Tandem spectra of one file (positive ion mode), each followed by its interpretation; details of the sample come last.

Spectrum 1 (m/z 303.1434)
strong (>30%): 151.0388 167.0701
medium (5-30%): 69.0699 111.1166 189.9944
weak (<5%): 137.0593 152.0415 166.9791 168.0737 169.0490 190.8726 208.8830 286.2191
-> Ranked ion formulas (unconfirmed): C14H23O7+ (score 0.53, explains 63%). The first would be C14H22O7 as [M+H]+. Assuming C14H23O7+: main product ions: 167.0701 C9H11O3+, 151.0388 C8H7O3+, 111.1166 C8H15+, 69.0699 C5H9+. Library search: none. It comes off at 4.5 min.

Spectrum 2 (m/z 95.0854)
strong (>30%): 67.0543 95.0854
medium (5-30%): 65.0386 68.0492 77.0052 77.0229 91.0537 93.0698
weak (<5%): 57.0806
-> The ion is C7H11+. A better scan would help confirm this. (p = 0.98). It comes off at 4.5 min.
Fragment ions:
  95.0854 = C7H11+ precursor
  67.0543 = C5H7+ (C2H4 lost)
  65.0386 = C5H5+ (C2H6 lost)

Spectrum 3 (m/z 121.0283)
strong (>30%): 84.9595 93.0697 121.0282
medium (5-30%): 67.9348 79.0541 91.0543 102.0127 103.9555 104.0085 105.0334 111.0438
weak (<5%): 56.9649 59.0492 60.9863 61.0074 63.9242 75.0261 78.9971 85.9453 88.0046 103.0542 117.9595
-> The ion is C7H5O2+. This ion alone may not settle the call. Some main peaks are unassigned, so the spectrum may be mixed. It comes off at 4.6 min.

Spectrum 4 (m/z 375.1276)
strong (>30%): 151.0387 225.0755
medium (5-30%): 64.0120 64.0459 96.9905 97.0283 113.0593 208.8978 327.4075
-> Ranked ion formulas (unconfirmed): C14H24NaO10+ (score 0.09, explains 71%). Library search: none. It comes off at 4.6 min.

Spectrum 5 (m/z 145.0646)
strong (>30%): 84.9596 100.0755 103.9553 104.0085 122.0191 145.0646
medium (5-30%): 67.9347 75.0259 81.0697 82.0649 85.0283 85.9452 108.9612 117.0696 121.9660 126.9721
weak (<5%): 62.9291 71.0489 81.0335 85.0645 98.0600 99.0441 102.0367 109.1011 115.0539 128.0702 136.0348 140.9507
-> Best ion formula, uncertain: C10H9O+. The call may need more than this one scan. Some main peaks are unassigned, so the spectrum may be mixed. It comes off at 4.7 min.

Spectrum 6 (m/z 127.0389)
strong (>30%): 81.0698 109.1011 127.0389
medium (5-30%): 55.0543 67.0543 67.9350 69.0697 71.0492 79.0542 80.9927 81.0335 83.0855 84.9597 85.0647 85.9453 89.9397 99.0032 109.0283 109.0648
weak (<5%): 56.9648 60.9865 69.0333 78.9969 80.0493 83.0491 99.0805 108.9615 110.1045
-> Best ion formula, uncertain: C6H7O3+. It comes off at 4.8 min.

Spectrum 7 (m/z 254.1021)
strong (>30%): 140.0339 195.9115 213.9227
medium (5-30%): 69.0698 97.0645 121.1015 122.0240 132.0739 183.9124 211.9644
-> C12H16NO5+; most likely C12H15NO5 as [M+H]+. No structure assigned. (p = 0.74). It comes off at 4.9 min.
Fragment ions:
  140.0339 = C6H6NO3+
  122.0240 = C6H4NO2+
  121.1015 = C9H13+
  97.0645 = C6H9O+
  69.0698 = C5H9+

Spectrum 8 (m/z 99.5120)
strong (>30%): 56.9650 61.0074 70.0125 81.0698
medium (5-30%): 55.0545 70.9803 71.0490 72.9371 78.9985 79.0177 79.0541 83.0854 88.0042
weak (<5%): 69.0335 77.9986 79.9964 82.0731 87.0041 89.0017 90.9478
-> No formula scored well. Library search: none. It comes off at 5.1 min.

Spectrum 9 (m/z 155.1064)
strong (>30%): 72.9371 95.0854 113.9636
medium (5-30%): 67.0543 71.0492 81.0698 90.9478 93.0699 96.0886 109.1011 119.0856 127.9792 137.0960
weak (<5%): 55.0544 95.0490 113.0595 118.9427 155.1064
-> C9H15O2+; most likely C9H14O2 as [M+H]+. No structure assigned. (p = 0.82). It comes off at 5.4 min.
Fragment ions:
  155.1064 = C9H15O2+ precursor
  137.0960 = C9H13O+ (H2O lost)
  119.0856 = C9H11+ (2 H2O lost)
  113.0595 = C6H9O2+ (C3H6 lost)
  109.1011 = C8H13+ (CH2O2 lost)
  95.0854 = C7H11+ (C2H4O2 lost)
  93.0699 = C7H9+ (C2H6O2 lost)
  81.0698 = C6H9+ (C3H6O2 lost)
  71.0492 = C4H7O+ (C5H8O lost)
  67.0543 = C5H7+ (C4H8O2 lost)

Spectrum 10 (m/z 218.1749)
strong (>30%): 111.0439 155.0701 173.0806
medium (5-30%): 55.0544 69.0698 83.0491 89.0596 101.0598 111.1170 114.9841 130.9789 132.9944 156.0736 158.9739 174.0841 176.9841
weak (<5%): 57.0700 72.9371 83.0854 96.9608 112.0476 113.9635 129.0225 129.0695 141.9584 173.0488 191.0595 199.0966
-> Best ion formula, uncertain: C11H24NO3+. Some main peaks are unassigned, so the spectrum may be mixed. It comes off at 5.5 min.

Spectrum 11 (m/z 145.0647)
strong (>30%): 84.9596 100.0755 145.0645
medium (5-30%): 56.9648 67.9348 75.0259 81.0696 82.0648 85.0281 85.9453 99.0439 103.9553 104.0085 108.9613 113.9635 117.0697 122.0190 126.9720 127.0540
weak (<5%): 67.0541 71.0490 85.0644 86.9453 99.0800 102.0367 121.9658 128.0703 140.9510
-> The ion is C10H9O+. This ion alone may not settle the call. Some main peaks are unassigned, so the spectrum may be mixed. It comes off at 5.6 min.

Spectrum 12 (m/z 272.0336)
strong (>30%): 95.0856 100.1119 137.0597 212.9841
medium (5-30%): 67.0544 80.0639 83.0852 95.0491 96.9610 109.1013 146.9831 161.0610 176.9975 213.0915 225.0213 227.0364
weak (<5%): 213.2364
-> By mass alone: 67.0544 C5H7+. No formula scored well. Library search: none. It comes off at 5.6 min.

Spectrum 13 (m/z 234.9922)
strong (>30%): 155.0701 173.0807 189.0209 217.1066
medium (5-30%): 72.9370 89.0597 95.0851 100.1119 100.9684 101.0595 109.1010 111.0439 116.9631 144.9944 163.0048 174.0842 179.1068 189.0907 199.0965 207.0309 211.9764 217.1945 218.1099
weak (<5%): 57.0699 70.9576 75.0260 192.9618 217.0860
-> No formula scored well. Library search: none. It comes off at 5.6 min.

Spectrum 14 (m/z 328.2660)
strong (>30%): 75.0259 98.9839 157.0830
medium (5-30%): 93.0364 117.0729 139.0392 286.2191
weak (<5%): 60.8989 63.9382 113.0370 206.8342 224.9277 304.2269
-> Mass differences fit C3H6 to 286.2191. No formula scored well. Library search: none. It comes off at 5.6 min.

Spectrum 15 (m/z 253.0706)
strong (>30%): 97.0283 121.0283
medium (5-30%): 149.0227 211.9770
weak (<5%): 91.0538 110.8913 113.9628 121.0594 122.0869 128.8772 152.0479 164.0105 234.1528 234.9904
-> Best ion formula, uncertain: C12H13O6+. (p = 0.64). It comes off at 5.9 min.
Fragment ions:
  149.0227 = C8H5O3+
  121.0283 = C7H5O2+
  97.0283 = C5H5O2+
  91.0538 = C7H7+

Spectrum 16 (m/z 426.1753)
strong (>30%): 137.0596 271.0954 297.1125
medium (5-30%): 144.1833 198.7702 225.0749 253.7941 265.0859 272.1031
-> Best ion formula, uncertain: C20H28NO9+. (p = 0.68). It comes off at 5.9 min.
Fragment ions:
  297.1125 = C18H17O4+
  272.1031 = C16H16O4+•
  265.0859 = C17H13O3+
  225.0749 = C11H13O5+
  137.0596 = C8H9O2+

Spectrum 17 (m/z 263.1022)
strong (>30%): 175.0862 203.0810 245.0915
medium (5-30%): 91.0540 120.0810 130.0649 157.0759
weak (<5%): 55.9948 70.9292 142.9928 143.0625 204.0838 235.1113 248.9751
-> [M+H]+ of C13H14N2O4; a weak lead is O=C(O)CC1NC(=O)C(Cc2ccccc2)NC1=O or something close to it. (p = 0.64). It comes off at 5.9 min.
Fragment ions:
  245.0915 = C13H13N2O3+ (H2O lost)
  203.0810 = C11H11N2O2+ (C2H4O2 lost)
  175.0862 = C10H11N2O+ (C3H4O3 lost)
  157.0759 = C10H9N2+
  130.0649 = C9H8N+
  120.0810 = C8H10N+
  91.0540 = C7H7+
Chance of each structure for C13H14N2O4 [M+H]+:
  O=C(O)CC1NC(=O)C(Cc2ccccc2)NC1=O: 0.64
  not listed: 0.36

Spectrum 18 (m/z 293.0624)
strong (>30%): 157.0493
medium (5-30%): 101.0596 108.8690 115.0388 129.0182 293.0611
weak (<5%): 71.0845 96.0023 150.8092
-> By mass alone: 115.0388 C5H7O3+. Ranked ion formulas (unconfirmed): C12H14NaO7+ (score 0.42, explains 79%); C10H17N2O4S2+ (score 0.15, explains 86%); C9H13N2O9+ (score 0.10, explains 79%). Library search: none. It comes off at 6.0 min.

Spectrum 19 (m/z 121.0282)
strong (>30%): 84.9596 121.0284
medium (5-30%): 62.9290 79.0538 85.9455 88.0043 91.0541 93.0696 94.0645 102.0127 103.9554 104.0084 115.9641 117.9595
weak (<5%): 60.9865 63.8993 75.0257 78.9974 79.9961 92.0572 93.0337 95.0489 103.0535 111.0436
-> Best ion formula, uncertain: C7H5O2+. Some main peaks are unassigned, so the spectrum may be mixed. It comes off at 6.0 min.

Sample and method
Organisms in the study include: Aspergillaceae sp., Meruliaceae sp.
MS platform: Q Exactive Plus
Preparation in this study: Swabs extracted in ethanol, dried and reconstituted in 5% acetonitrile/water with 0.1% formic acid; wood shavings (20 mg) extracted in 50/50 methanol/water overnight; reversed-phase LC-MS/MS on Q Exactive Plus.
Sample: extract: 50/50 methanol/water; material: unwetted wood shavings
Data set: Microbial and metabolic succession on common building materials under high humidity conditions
Tags: metabolomics, built environment, wood
